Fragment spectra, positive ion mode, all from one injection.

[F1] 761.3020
475.171 100 C23H27N2O9+
241.134 65 C15H17N2O+
299.139 48 C17H19N2O3+
457.160 11 C23H25N2O8+
476.174 10
89.060 7 C4H9O2+
301.155 7 C17H21N2O3+
242.137 6
300.142 5
281.128 4 C17H17N2O2+
133.086 4
87.044 3
283.146 3
285.206 3
Annotation?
Ion C39H45N4O12+, likely [M+H]+ of C39H44N4O12; structure open. Class: Tetrapyrroles and derivatives. (p = 0.91). Retention time: 5.4 min.
Structure candidates for C39H44N4O12 [M+H]+, most likely first: 0.25 Bilirubin glucuronide, C=CC1=C(C)C(=Cc2[nH]c(Cc3[nH]c(C=C4NC(=O)C(C)=C4C=C)c(C)c3CCC(=O)O)c(CCC(=O)OC3OC(C(=O)O)C(O)C(O)C3O)c2C)NC1=O; 0.21 mono(glucosyluronic acid)bilirubin, C=CC1=C(C)C(=Cc2[nH]c(Cc3[nH]c(C=C4NC(=O)C(C)=C4C=C)c(C)c3CCC(=O)OC3OC(C(=O)O)C(O)C(O)C3O)c(CCC(=O)O)c2C)NC1=O; 0.06 C=CC1=C(C)C(=Cc2[nH]c(Cc3[nH]c(C=C4NC(=O)C(C)=C4C=C)c(C)c3CCC(=O)O)c(CCC(=O)OC3C(O)OC(C(=O)O)C(O)C3O)c2C)NC1=O; 0.48 something else

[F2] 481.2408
481.240 100 C23H38NaO9+ (precursor)
421.226 81
361.199 53 C19H30NaO5+ (loss of C4H8O4)
159.117 47 C12H15+
161.133 36 C12H17+
301.177 28 C17H26NaO3+ (loss of C6H12O6)
117.070 25 C9H9+
201.164 22 C15H21+
131.086 21 C10H11+
145.101 21 C11H13+
119.086 21 C9H11+
177.127 19 C12H17O+
361.161 18 C18H26NaO6+ (loss of C5H12O3)
421.176 17
Which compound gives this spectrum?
Ion formula probably C23H38NaO9+. This ion alone may not settle the call. (p = 0.60). Retention time: 5.5 min.

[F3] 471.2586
403.147 100
173.133 80 C13H17+
213.164 29 C16H21+
131.086 26 C10H11+
426.162 26
157.101 26 C12H13+
231.174 26 C16H23O+
385.136 21
145.101 19 C11H13+
171.117 19 C13H15+
133.101 15
117.070 15 C9H9+
85.065 15 C5H9O+
421.157 13
Which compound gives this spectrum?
Ion formula probably C24H39O9+. (p = 0.62). Retention time: 5.5 min.

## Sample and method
Organism or sample type: Homo sapiens
Acquired on: Q Exactive
Study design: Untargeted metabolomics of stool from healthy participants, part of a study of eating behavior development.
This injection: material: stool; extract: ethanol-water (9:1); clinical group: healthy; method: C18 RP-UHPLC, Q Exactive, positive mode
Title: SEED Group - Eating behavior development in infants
Keywords: Metabolomics
